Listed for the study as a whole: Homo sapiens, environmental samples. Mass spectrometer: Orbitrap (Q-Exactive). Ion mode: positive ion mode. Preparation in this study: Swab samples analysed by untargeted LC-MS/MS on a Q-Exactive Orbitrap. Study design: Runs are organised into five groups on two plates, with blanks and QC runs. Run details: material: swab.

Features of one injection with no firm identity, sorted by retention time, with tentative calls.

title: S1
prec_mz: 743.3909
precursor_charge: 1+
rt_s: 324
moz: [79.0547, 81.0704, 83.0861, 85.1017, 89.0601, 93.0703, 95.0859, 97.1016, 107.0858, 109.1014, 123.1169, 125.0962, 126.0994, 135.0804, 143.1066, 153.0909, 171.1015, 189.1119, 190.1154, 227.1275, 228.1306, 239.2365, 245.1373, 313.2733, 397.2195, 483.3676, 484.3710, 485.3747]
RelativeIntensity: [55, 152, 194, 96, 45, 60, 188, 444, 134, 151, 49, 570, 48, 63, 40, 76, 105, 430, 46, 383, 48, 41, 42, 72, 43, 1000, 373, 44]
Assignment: Fragments with one fitting formula: 109.1014 C8H13+, 107.0858 C8H11+, 97.1016 C7H13+, 95.0859 C7H11+, 93.0703 C7H9+, 85.1017 C6H13+, 83.0861 C6H11+, 81.0704 C6H9+, 79.0547 C6H7+.

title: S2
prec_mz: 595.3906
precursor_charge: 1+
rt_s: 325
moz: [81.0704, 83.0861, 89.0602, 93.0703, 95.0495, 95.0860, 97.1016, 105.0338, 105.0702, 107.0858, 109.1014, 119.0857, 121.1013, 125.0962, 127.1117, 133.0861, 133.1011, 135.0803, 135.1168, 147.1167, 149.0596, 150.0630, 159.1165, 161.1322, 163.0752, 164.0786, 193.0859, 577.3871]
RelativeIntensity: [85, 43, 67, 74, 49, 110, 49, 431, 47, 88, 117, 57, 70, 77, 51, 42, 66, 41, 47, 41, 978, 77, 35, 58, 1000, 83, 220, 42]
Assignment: Fragments with one fitting formula: 161.1322 C12H17+, 127.1117 C8H15O+, 119.0857 C9H11+, 109.1014 C8H13+, 107.0858 C8H11+, 95.0860 C7H11+, 93.0703 C7H9+, 89.0602 C4H9O2+, 81.0704 C6H9+.

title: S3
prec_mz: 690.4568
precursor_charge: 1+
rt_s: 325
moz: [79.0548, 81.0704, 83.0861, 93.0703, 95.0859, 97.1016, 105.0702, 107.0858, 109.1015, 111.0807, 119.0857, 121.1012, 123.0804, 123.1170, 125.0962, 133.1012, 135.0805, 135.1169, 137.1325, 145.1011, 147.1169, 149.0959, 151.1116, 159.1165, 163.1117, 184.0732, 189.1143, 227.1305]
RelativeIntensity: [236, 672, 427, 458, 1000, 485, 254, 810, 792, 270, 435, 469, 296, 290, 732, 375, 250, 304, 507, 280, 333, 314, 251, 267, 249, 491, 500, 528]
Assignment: Tentative formulas, best first: C39H64NO9+, score 0.68. If right, neutral C39H63NO9, [M+H]+. If C39H64NO9+: peaks explained: 163.1117 C11H15O+, 159.1165 C12H15+, 151.1116 C10H15O+, 147.1169 C11H15+, 145.1011 C11H13+, 137.1325 C10H17+, 135.1169 C10H15+, 123.1170 C9H15+, 119.0857 C9H11+, 111.0807 C7H11O+, 109.1015 C8H13+, 107.0858 C8H11+, 105.0702 C8H9+, 97.1016 C7H13+, 95.0859 C7H11+, 93.0703 C7H9+, 83.0861 C6H11+, 81.0704 C6H9+, 79.0548 C6H7+.
